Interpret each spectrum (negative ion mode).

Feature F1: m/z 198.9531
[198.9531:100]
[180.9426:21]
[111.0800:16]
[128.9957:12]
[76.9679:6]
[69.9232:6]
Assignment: Likely inorganic or metal-containing ion. This scan alone may not settle the call. Confidence 0.78. Retention time: 24.1 min. Energy setting: 35.

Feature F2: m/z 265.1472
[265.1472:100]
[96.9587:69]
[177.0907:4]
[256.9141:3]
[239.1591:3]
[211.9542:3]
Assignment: Tentative composition C12H25O4S-. Retention time: 24.1 min. Energy setting: 35.

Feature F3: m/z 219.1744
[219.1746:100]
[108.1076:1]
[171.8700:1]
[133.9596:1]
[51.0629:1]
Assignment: Tentative composition C15H23O-. Retention time: 24.1 min. Energy setting: 35.

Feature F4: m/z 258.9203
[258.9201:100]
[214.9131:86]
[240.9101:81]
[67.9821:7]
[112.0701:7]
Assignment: Likely inorganic or metal-containing ion. Confidence 0.65. Retention time: 24.3 min. Energy setting: 35.

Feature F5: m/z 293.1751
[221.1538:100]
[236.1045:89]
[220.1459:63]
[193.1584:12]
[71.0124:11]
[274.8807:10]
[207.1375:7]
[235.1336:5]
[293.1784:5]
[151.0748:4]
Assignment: [M-H]- of C17H26O4, probably CC(C)(C)C1=CC(O)(CCC(=O)O)C=C(C(C)(C)C)C1=O. Likely class: Prenol lipids. This scan alone may not settle the call. Confidence 0.83. Retention time: 24.5 min. Energy setting: 35.
Peak formulas, by exact mass: 221.1538 C14H21O2- loss of C3H4O2 | 235.1336 C14H19O3- loss of C3H6O | 236.1045 C13H16O4-• | 293.1784 precursor
Chance of each structure for C17H26O4 [M-H]-: CC(C)(C)C1=CC(O)(CCC(=O)O)C=C(C(C)(C)C)C1=O: 0.83 | other: 0.17

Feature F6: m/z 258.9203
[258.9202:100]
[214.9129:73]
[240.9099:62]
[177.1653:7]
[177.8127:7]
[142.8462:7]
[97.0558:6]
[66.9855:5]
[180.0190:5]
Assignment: Likely inorganic or metal-containing ion. This scan alone may not settle the call. Confidence 0.78. Retention time: 24.8 min. Energy setting: 35.

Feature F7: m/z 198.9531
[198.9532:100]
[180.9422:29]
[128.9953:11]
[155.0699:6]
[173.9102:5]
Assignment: Likely inorganic or metal-containing ion. This scan alone may not settle the call. Confidence 0.78. Retention time: 24.9 min. Energy setting: 35.

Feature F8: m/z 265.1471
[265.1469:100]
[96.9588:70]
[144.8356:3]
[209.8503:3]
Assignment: Tentative composition C12H25O4S-. Retention time: 25.0 min. Energy setting: 35.

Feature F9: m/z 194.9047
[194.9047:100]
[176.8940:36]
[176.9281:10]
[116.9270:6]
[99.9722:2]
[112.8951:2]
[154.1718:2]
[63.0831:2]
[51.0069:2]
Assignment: Likely inorganic or metal-containing ion. Confidence 0.80. Retention time: 25.5 min. Energy setting: 35.

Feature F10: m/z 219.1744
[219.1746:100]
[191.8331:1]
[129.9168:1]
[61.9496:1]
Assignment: Tentative composition C15H23O-. Retention time: 25.8 min. Energy setting: 35.

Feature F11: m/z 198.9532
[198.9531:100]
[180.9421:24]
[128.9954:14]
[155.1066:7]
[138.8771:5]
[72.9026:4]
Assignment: Likely inorganic or metal-containing ion. This scan alone may not settle the call. Confidence 0.78. Retention time: 25.8 min. Energy setting: 35.

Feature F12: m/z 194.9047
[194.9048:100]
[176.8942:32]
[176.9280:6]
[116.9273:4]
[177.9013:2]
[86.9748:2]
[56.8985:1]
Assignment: Likely inorganic or metal-containing ion. Confidence 0.80. Retention time: 26.0 min. Energy setting: 35.

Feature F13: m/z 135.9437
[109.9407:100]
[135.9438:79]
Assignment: Likely inorganic or metal-containing ion. Confidence 0.65. Retention time: 26.1 min. Energy setting: 35.

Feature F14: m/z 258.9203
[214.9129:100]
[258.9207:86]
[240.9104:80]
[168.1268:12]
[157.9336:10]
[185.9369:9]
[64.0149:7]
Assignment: Likely inorganic or metal-containing ion. This scan alone may not settle the call. Confidence 0.78. Retention time: 26.1 min. Energy setting: 35.

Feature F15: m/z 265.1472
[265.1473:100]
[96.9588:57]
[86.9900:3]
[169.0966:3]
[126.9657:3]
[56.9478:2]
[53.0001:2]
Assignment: Ion C12H25O4S-, likely [M-H]- of C12H26O4S; structure open. Retention time: 26.1 min. Energy setting: 35.

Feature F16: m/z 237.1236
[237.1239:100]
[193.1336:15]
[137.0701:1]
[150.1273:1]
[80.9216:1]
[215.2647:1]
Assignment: Tentative composition C12H17N2O3-. This scan alone may not settle the call. Retention time: 26.3 min. Energy setting: 35.

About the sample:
Source: Mus musculus
MS platform: Thermo Q Exactive Orbitrap
Genotype: wild type
Material: placenta
Method: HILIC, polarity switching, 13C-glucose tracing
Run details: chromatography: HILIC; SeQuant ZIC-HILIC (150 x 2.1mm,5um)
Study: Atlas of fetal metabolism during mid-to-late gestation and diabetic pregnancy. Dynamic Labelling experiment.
